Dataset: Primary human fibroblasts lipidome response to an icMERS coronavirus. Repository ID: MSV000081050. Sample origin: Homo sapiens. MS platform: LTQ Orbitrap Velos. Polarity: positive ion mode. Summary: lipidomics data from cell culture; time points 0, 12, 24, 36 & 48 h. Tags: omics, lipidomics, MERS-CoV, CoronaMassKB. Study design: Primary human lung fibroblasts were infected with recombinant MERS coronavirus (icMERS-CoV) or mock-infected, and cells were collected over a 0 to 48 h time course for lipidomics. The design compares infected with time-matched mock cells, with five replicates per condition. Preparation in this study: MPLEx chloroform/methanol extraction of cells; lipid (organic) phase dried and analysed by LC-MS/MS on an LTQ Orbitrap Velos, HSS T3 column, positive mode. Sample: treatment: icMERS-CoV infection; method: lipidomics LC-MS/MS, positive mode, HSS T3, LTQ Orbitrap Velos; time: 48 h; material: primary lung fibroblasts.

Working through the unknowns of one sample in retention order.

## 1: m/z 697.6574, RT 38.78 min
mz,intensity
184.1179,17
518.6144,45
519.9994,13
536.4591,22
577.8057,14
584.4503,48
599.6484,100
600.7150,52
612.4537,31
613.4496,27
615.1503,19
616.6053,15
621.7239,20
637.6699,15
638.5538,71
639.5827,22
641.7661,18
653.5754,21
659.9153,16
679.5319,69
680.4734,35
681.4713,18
Ion formula C44H86N2NaO2+; adduct and structure open. This ion alone may not settle the call. Much of the strong signal is not assigned to this ion.

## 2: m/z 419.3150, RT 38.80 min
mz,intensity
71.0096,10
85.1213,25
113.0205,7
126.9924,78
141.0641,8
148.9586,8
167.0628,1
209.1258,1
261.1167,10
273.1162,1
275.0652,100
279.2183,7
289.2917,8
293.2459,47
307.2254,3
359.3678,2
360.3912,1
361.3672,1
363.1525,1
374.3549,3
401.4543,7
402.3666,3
Ion formula C26H43O4+; adduct and structure open. A better scan would help confirm this. Much of the strong signal is not assigned to this ion.

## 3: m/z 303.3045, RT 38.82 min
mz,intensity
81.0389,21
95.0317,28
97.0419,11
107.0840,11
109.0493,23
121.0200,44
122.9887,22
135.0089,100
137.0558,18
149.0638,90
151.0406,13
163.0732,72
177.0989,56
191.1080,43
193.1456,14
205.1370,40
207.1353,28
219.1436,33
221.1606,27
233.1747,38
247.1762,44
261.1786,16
Ion formula C22H39+; adduct and structure open. A better scan would help confirm this. Much of the strong signal is not assigned to this ion.

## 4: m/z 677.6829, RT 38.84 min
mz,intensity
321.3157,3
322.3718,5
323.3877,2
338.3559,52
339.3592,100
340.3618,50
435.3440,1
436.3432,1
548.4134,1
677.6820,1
Ion formula probably C44H87N2O2+. The selected precursor is its M+2 isotope peak.

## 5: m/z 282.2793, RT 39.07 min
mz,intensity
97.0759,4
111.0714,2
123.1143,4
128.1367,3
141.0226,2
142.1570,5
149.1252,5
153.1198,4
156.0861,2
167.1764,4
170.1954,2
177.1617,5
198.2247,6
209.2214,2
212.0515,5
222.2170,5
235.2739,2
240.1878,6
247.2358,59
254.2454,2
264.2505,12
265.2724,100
Ion formula probably C18H36NO+. Much of the strong signal is not assigned to this ion.

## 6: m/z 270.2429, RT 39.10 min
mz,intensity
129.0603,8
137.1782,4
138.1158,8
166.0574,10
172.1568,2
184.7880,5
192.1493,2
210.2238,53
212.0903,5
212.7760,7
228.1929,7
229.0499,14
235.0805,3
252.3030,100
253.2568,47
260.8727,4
Ion formula probably C16H32NO2+. A better scan would help confirm this. Much of the strong signal is not assigned to this ion.

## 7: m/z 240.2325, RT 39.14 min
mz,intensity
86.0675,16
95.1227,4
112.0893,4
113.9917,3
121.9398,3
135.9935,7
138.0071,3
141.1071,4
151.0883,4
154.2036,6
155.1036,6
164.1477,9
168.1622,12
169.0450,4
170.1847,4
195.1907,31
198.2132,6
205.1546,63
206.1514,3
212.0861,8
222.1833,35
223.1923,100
Ion formula probably C15H30NO+. Much of the strong signal is not assigned to this ion.

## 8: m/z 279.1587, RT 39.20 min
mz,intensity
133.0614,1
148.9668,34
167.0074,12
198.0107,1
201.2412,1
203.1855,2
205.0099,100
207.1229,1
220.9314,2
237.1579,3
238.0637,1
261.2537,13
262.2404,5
Ion formula C16H23O4+; adduct and structure open. A better scan would help confirm this. Much of the strong signal is not assigned to this ion.

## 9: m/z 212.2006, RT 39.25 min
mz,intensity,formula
94.0646,1,C6H8N+
100.1118,1,C6H14N+
119.0602,2,
123.1169,1,C9H15+ (loss of C4H11NO)
126.1279,1,C8H16N+ (loss of C5H10O)
140.1438,1,C9H18N+ (loss of C4H8O)
141.1273,2,C9H17O+ (loss of C4H9N)
150.1270,1,C10H16N+ (loss of C3H10O)
152.1427,2,C10H18N+ (loss of C3H8O)
153.1385,3,
154.1585,1,C10H20N+ (loss of C3H6O)
166.1225,1,
167.9901,1,
194.1535,1,
195.0914,1,
212.2008,100,precursor
Ion C13H26NO+, likely [M+H]+ of C13H25NO; structure open. Confidence 0.74.

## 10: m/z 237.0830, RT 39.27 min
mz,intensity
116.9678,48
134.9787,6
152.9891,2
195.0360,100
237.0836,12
Likely calcium adduct ion: CaC8H21O3S+. Confidence 0.93.

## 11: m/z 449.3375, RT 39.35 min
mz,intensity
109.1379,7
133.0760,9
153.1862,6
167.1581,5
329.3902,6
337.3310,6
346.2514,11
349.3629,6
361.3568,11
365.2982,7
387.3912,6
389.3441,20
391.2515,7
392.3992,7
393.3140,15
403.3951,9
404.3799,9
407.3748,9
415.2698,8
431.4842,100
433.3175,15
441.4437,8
Ion formula probably C26H45N2O4+. A better scan would help confirm this.

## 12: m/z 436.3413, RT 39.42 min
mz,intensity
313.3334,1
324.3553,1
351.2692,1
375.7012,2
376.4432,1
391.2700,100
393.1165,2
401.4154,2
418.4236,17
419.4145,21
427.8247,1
Ion formula probably C26H46NO4+.

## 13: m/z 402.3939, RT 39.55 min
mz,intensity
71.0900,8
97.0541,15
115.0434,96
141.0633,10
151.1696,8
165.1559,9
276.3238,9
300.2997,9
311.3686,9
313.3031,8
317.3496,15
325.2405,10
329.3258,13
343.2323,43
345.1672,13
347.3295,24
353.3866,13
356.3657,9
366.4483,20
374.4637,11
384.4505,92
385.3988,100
Ion formula probably C24H52NO3+. Much of the strong signal is not assigned to this ion.

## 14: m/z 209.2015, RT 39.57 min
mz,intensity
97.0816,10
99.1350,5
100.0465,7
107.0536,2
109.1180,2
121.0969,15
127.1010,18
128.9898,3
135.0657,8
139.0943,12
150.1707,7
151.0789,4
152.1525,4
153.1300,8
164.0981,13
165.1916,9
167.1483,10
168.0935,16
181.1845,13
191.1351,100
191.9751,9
Ion formula probably C13H25N2+. A better scan would help confirm this. Much of the strong signal is not assigned to this ion.

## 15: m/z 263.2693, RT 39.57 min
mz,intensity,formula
91.8839,2,
93.0569,1,
109.1008,2,
121.0938,2,
132.1382,100,C7H18NO+
146.1537,2,
159.9781,2,
162.0773,2,
197.1134,2,
Ion formula probably C14H35N2O2+. Confidence 0.74.

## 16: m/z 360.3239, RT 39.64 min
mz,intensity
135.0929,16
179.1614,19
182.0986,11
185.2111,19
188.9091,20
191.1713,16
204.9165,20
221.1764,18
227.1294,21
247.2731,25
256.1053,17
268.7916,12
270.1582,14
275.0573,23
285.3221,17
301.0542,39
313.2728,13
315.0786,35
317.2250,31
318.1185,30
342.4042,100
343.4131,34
Ion formula C22H43NNaO+; adduct and structure open. This ion alone may not settle the call.

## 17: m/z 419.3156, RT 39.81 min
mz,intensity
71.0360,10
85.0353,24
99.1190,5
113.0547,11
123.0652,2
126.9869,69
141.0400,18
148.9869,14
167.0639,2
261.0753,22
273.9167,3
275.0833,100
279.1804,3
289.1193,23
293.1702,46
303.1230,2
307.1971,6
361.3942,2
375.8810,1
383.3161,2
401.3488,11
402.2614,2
Ion formula probably C26H43O4+. A better scan would help confirm this. Much of the strong signal is not assigned to this ion.

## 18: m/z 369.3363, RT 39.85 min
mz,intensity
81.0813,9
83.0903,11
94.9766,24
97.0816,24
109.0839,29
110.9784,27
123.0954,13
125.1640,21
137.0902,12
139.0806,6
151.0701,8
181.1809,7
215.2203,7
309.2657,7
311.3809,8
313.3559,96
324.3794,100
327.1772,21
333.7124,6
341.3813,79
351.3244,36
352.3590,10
Ion formula probably C23H45O3+. Much of the strong signal is not assigned to this ion.

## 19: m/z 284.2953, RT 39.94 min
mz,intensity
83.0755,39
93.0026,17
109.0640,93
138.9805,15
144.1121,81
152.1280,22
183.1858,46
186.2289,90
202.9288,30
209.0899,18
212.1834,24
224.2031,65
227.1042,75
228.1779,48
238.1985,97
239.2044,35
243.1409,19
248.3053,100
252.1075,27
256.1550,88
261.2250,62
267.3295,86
Ion formula probably C18H38NO+. A better scan would help confirm this. Much of the strong signal is not assigned to this ion.

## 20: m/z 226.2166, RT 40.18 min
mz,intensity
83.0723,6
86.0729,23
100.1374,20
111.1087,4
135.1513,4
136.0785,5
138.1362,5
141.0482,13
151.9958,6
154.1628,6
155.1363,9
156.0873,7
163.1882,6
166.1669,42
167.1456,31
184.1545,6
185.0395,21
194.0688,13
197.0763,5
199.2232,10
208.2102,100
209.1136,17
Ion formula probably C14H28NO+. Much of the strong signal is not assigned to this ion.

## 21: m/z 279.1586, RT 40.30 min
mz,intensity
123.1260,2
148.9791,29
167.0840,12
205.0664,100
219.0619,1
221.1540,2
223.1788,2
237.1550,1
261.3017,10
Ion formula C16H23O4+; adduct and structure open. A better scan would help confirm this. Much of the strong signal is not assigned to this ion.

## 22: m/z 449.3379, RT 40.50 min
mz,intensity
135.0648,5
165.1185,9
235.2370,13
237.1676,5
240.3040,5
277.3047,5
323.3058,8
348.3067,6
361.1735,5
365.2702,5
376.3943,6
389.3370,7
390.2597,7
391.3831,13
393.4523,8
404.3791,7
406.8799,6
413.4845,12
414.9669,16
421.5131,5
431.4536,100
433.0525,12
Ion formula probably C26H45N2O4+. A better scan would help confirm this. Much of the strong signal is not assigned to this ion.
